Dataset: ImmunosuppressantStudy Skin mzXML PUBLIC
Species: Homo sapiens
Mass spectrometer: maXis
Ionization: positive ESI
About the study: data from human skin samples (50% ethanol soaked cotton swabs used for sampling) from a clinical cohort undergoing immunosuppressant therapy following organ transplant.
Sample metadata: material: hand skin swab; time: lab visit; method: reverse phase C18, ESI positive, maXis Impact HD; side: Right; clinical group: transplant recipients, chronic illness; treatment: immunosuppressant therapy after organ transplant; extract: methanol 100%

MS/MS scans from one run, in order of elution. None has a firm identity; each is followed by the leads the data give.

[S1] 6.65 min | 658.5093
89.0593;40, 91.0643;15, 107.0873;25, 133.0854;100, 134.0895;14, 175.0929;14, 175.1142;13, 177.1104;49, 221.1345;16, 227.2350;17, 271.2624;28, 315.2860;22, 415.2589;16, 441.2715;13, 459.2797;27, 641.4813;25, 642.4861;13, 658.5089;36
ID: Tentative composition C33H72NO11+. A better scan would help confirm this.

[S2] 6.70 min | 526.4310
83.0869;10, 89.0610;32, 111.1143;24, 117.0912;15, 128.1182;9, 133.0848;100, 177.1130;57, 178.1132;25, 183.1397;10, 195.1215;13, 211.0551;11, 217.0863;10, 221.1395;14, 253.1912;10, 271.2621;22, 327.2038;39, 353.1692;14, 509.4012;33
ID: Tentative composition C27H60NO8+. A better scan would help confirm this.

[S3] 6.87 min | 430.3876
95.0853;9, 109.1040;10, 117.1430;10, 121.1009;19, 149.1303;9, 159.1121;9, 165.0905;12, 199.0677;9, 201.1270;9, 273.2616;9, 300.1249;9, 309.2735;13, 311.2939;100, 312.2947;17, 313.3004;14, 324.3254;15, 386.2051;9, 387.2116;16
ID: Tentative composition C25H52NO4+. A better scan would help confirm this.
Annotated peaks: 95.0853: C7H11+; 121.1009: C9H13+; 165.0905: C10H13O2+; 311.2939: C20H39O2+ (loss of C5H13NO2); 324.3254: C21H42NO+ (loss of C4H10O3)

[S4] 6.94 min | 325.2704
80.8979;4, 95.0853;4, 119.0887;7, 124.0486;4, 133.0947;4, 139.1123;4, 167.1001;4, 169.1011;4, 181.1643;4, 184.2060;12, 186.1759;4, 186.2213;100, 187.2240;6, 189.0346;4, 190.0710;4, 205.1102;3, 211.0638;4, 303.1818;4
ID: Not annotated.

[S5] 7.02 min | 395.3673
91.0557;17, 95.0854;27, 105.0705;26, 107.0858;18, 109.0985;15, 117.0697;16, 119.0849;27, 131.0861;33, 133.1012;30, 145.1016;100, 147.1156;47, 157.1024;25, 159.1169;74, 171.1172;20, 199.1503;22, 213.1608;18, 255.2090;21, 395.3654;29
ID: Tentative composition C29H47+. Likely class: Steroids and steroid derivatives.
Candidates, with the chance of each: 0.19 Ikshusterol, CCC(CCC(C)C1CCC2C3C(O)C=C4CC(O)CCC4(C)C3CCC12C)C(C)C as [M+H-2H2O]+; 0.04 Stigmast-4-ene-3,6-diol, CCC(CCC(C)C1CCC2C3CC(O)C4=CC(O)CCC4(C)C3CCC12C)C(C)C as [M+H-2H2O]+; 0.04 CCC(CCC(C)C1CCC2C3C=CC4=CC=CCC4(C)C3CCC12C)C(C)C as [M+H]+; 0.73 other
Annotated peaks: 95.0854: C7H11+; 105.0705: C8H9+; 107.0858: C8H11+; 117.0697: C9H9+; 119.0849: C9H11+; 131.0861: C10H11+; 133.1012: C10H13+; 145.1016: C11H13+; 159.1169: C12H15+; 171.1172: C13H15+; 395.3654: C29H47+ precursor

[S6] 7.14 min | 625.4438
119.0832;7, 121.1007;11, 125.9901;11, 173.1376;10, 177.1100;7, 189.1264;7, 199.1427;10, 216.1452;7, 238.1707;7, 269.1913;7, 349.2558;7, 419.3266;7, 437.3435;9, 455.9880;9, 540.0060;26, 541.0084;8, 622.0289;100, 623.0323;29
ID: Low-mass fragments fit 121.1007 C9H13+.

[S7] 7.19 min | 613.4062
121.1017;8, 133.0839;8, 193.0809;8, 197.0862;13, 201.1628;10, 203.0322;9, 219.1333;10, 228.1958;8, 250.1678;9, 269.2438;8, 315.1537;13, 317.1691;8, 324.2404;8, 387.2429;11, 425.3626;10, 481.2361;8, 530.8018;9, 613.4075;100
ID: Composition C35H58NaO7+; not identified further. This ion alone may not settle the call.

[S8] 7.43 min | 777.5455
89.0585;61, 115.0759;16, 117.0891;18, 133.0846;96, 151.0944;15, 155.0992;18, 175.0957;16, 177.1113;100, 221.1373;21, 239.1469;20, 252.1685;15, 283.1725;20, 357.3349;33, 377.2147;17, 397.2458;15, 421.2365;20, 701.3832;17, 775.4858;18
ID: Low-mass fragments fit 115.0759 C6H11O2+.

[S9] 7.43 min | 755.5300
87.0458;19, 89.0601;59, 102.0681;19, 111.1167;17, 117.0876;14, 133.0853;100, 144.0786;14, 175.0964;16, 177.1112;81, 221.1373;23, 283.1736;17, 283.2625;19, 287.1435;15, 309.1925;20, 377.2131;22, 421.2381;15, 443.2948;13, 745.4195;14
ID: Low-mass fragments fit 111.1167 C8H15+, 89.0601 C4H9O2+. Often a marker: 89.0601 (polyethylene glycol unit); isomers are possible.

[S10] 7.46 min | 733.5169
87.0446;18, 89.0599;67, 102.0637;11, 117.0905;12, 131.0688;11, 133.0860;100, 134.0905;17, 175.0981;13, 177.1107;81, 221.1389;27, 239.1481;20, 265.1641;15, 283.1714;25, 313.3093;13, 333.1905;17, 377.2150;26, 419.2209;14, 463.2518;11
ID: Low-mass fragments fit 89.0599 C4H9O2+, 87.0446 C4H7O2+. Often a marker: 89.0599 (polyethylene glycol unit); isomers are possible.

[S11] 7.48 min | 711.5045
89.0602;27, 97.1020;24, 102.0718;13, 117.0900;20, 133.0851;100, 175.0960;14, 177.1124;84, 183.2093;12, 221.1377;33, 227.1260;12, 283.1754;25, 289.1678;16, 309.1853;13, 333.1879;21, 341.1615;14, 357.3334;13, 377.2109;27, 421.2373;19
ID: Low-mass fragments fit 97.1020 C7H13+, 89.0602 C4H9O2+. Often a marker: 89.0602 (polyethylene glycol unit); isomers are possible.

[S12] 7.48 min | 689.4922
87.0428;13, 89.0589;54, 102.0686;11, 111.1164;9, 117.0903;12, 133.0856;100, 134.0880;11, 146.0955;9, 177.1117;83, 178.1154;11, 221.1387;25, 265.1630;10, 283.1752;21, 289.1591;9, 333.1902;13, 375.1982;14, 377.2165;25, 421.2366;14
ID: Tentative composition C39H70NaO8+. This spectrum alone may not be enough to confirm it.
Annotated peaks: 111.1164: C8H15+; 117.0903: C6H13O2+; 265.1630: C12H25O6+; 283.1752: C12H27O7+; 289.1591: C21H21O+; 375.1982: C16H32NaO8+

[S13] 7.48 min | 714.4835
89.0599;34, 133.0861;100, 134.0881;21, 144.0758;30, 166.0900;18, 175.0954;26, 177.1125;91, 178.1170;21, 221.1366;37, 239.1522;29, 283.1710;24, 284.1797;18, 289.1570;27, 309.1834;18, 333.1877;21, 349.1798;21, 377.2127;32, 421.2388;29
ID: Low-mass fragments fit 144.0758 C5H10N3O2+, 89.0599 C4H9O2+. Often a marker: 89.0599 (polyethylene glycol unit); isomers are possible.

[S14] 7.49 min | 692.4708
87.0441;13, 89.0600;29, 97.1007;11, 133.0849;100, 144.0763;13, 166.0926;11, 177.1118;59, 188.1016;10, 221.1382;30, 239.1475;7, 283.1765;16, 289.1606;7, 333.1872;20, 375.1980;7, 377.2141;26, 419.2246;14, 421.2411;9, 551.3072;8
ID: Low-mass fragments fit 144.0763 C5H10N3O2+, 97.1007 C7H13+, 89.0600 C4H9O2+, 87.0441 C4H7O2+. Often a marker: 89.0600 (polyethylene glycol unit); isomers are possible.

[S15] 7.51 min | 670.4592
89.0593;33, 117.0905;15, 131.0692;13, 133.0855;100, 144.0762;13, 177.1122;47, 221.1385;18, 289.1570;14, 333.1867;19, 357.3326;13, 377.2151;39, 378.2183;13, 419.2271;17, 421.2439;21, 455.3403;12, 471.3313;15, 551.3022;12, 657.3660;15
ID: Low-mass fragments fit 144.0762 C5H10N3O2+, 89.0593 C4H9O2+. Often a marker: 89.0593 (polyethylene glycol unit); isomers are possible.
